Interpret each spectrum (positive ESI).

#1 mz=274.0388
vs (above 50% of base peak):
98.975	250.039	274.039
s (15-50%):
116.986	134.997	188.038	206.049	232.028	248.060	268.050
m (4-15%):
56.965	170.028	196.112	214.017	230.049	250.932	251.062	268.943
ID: Likely calcium adduct ion: CaC12H12NO4+.

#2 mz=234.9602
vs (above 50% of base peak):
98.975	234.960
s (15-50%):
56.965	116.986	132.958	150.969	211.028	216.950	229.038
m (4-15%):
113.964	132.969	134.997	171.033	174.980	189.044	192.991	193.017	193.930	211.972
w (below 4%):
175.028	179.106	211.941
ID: Likely inorganic or metal-containing ion.

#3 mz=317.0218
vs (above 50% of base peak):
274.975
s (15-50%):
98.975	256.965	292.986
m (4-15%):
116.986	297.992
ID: Likely inorganic or metal-containing ion.
